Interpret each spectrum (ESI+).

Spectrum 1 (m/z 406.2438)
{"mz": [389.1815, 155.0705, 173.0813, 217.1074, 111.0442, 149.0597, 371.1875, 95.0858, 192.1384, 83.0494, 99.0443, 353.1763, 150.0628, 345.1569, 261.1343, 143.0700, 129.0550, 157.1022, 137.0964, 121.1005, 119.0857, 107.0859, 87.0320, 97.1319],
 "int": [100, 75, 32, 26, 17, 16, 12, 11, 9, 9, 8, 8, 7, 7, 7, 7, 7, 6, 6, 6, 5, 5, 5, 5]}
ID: Low-mass fragments fit 155.0705 C8H11O3+, 137.0964 C9H13O+, 129.0550 C6H9O3+, 119.0857 C9H11+, 111.0442 C6H7O2+, 107.0859 C8H11+, 99.0443 C5H7O2+, 95.0858 C7H11+, 83.0494 C5H7O+. No confident formula. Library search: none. RT 8.1 min.

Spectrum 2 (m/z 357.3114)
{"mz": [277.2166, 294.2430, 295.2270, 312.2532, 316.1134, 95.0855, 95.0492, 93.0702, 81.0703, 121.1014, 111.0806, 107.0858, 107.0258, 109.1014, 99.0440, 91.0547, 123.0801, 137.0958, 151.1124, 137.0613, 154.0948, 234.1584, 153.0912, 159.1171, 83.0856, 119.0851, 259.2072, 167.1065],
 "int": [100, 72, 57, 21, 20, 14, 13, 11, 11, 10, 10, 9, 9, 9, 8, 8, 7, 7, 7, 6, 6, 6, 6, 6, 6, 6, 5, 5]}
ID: Precursor loses C2H7N to 312.2532. Low-mass fragments fit 151.1124 C10H15O+, 121.1014 C9H13+, 119.0851 C9H11+, 111.0806 C7H11O+, 109.1014 C8H13+, 107.0858 C8H11+, 99.0440 C5H7O2+, 95.0855 C7H11+, 95.0492 C6H7O+, 93.0702 C7H9+, 91.0547 C7H7+, 83.0856 C6H11+, 81.0703 C6H9+. Ranked ion formulas (unconfirmed): C20H41N2O3+ (66% of fragment height). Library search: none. RT 9.3 min.

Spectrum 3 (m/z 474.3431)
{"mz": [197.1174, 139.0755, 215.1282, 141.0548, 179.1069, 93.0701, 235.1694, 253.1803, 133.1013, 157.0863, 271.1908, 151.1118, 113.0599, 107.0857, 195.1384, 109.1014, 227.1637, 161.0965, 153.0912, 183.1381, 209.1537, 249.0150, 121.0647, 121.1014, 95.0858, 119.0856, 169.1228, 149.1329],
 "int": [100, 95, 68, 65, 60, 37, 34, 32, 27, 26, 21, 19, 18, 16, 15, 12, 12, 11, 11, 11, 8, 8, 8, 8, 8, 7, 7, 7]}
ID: Ranked ion formulas (unconfirmed): C25H48NO7+ (100% of fragment height). If C25H48NO7+: fragments: 271.1908 C15H27O4+, 253.1803 C15H25O3+, 235.1694 C15H23O2+, 227.1637 C13H23O3+, 215.1282 C11H19O4+, 209.1537 C13H21O2+, 197.1174 C11H17O3+, 195.1384 C12H19O2+, 183.1381 C11H19O2+, 179.1069 C11H15O2+, 169.1228 C10H17O2+, 161.0965 C11H13O+, 157.0863 C8H13O3+, 153.0912 C9H13O2+, 151.1118 C10H15O+, 149.1329 C11H17+, 141.0548 C7H9O3+, 139.0755 C8H11O2+, 133.1013 C10H13+, 121.1014 C9H13+, 121.0647 C8H9O+, 119.0856 C9H11+, 113.0599 C6H9O2+, 109.1014 C8H13+, 107.0857 C8H11+, 95.0858 C7H11+, 93.0701 C7H9+. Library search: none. RT 10.2 min.

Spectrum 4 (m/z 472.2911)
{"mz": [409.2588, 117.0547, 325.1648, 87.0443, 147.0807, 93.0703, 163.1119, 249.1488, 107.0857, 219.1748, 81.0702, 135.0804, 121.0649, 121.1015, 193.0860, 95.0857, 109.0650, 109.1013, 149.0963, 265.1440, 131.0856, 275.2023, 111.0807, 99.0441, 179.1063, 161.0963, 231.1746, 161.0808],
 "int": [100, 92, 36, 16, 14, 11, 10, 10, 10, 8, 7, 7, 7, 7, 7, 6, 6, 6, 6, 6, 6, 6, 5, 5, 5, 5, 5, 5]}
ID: Ion C24H42NO8+, likely [M+NH4]+ of C24H38O8; structure open. RT 10.1 min.
Assigned peaks: 409.2588 C23H37O6+ loss of CH5NO2; 325.1648 C17H25O6+ loss of C7H17NO2; 265.1440 C15H21O4+; 249.1488 C15H21O3+; 231.1746 C16H23O+; 219.1748 C15H23O+; 193.0860 C11H13O3+; 179.1063 C11H15O2+; 163.1119 C11H15O+; 161.0963 C11H13O+; 161.0808 C7H13O4+; 149.0963 C10H13O+; 147.0807 C10H11O+; 135.0804 C9H11O+; 131.0856 C10H11+; 121.1015 C9H13+; 121.0649 C8H9O+; 117.0547 C5H9O3+; 111.0807 C7H11O+; 109.1013 C8H13+; 109.0650 C7H9O+; 107.0857 C8H11+; 99.0441 C5H7O2+; 95.0857 C7H11+; 93.0703 C7H9+; 87.0443 C4H7O2+; 81.0702 C6H9+

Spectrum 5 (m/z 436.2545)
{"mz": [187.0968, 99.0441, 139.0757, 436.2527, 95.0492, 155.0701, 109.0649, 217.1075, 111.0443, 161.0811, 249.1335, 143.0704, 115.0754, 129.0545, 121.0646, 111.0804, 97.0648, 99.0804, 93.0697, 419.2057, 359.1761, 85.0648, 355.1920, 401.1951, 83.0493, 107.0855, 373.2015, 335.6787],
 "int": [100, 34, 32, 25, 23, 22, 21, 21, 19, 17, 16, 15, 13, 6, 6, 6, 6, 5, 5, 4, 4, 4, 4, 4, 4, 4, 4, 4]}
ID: Ion C20H38NO9+, likely [M+NH4]+ of C20H34O9; structure open. RT 8.6 min.
Assigned peaks: 436.2527 C20H38NO9+ precursor; 249.1335 C11H21O6+ loss of C9H17NO3; 217.1075 C10H17O5+; 187.0968 C9H15O4+; 161.0811 C7H13O4+; 155.0701 C8H11O3+; 143.0704 C7H11O3+; 139.0757 C8H11O2+; 129.0545 C6H9O3+; 121.0646 C8H9O+; 115.0754 C6H11O2+; 111.0804 C7H11O+; 111.0443 C6H7O2+; 109.0649 C7H9O+; 99.0804 C6H11O+; 99.0441 C5H7O2+; 97.0648 C6H9O+; 95.0492 C6H7O+; 93.0697 C7H9+; 85.0648 C5H9O+

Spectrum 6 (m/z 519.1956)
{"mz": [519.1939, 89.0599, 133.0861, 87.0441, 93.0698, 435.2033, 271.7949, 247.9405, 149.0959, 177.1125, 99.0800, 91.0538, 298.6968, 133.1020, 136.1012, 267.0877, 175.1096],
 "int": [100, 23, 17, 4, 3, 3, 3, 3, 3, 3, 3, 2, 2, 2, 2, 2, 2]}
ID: Ion C23H32N2NaO10+, likely [M+Na]+ of C23H32N2O10; structure open. This ion alone may not settle the call. RT 7.4 min.
Assigned peaks: 519.1939 C23H32N2NaO10+ precursor; 435.2033 C23H31O8+ loss of HN2NaO2; 267.0877 C13H15O6+; 177.1125 C8H17O4+; 175.1096 C10H16NaO+; 149.0959 C10H13O+; 133.1020 C10H13+; 133.0861 C6H13O3+; 99.0800 C6H11O+; 93.0698 C7H9+; 91.0538 C7H7+; 89.0599 C4H9O2+; 87.0441 C4H7O2+

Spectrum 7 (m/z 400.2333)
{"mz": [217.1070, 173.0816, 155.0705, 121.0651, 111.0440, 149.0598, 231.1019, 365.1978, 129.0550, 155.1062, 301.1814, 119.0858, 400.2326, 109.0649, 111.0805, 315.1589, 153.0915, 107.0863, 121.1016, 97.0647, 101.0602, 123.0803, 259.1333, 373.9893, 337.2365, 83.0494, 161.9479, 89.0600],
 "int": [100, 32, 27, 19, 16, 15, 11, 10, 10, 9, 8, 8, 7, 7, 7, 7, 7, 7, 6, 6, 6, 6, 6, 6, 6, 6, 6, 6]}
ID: Best ion formula, uncertain: C20H34NO7+. RT 8.2 min.
Assigned peaks: 400.2326 C20H34NO7+ precursor; 365.1978 C20H29O6+ loss of H2O + NH3; 315.1589 C19H23O4+ loss of CH11NO3; 301.1814 C19H25O3+ loss of CH9NO4; 217.1070 C10H17O5+ loss of C10H17NO2; 173.0816 C8H13O4+; 155.1062 C9H15O2+; 155.0705 C8H11O3+; 153.0915 C9H13O2+; 149.0598 C9H9O2+; 129.0550 C6H9O3+; 123.0803 C8H11O+; 121.1016 C9H13+; 121.0651 C8H9O+; 119.0858 C9H11+; 111.0805 C7H11O+; 111.0440 C6H7O2+; 109.0649 C7H9O+; 107.0863 C8H11+; 101.0602 C5H9O2+; 97.0647 C6H9O+; 89.0600 C4H9O2+; 83.0494 C5H7O+

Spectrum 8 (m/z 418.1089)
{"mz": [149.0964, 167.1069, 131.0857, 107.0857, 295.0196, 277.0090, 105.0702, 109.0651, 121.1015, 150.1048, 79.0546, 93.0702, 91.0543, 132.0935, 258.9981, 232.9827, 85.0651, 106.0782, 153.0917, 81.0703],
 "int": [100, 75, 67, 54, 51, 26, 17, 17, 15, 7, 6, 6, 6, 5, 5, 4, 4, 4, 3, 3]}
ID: Low-mass fragments fit 149.0964 C10H13O+, 131.0857 C10H11+, 121.1015 C9H13+, 109.0651 C7H9O+, 107.0857 C8H11+, 105.0702 C8H9+, 93.0702 C7H9+, 91.0543 C7H7+, 79.0546 C6H7+. No confident formula. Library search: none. RT 7.5 min.

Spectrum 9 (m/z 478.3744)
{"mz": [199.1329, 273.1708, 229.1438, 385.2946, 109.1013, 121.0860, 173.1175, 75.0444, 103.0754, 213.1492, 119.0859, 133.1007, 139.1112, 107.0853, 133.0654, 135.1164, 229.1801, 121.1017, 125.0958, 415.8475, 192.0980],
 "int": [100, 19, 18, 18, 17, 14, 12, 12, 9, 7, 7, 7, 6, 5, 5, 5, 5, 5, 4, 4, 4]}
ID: Ion C25H52NO7+, likely [M+NH4]+ of C25H48O7; structure open. RT 11.3 min.
Assigned peaks: 385.2946 C22H41O5+ loss of C3H11NO2; 229.1801 C13H25O3+; 229.1438 C12H21O4+; 213.1492 C12H21O3+; 199.1329 C11H19O3+; 173.1175 C9H17O3+; 139.1112 C9H15O+; 135.1164 C10H15+; 133.1007 C10H13+; 133.0654 C9H9O+; 125.0958 C8H13O+; 121.1017 C9H13+; 121.0860 C5H13O3+; 119.0859 C9H11+; 109.1013 C8H13+; 107.0853 C8H11+; 103.0754 C5H11O2+; 75.0444 C3H7O2+

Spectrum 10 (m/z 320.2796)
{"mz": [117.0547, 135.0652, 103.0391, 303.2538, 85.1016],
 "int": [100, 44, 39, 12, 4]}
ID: Tentatively methyl 2-(2-dodecoxyethoxy)acetate, CCCCCCCCCCCCOCCOCC(=O)OC or a related isomer (C17H34O4, [M+NH4]+). RT 11.3 min.
Assigned peaks: 303.2538 C17H35O4+ loss of NH3; 135.0652 C5H11O4+ loss of C12H27N; 117.0547 C5H9O3+; 103.0391 C4H7O3+; 85.1016 C6H13+
Candidates for C17H34O4 [M+NH4]+, with the chance of each: methyl 2-(2-dodecoxyethoxy)acetate, CCCCCCCCCCCCOCCOCC(=O)OC 42%; other 58%

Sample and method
Source given for the study: environmental samples
Instrument: Q Exactive
Sample: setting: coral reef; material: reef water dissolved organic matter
Title: Moorea2021 Diel PearlJam Recharge
MassIVE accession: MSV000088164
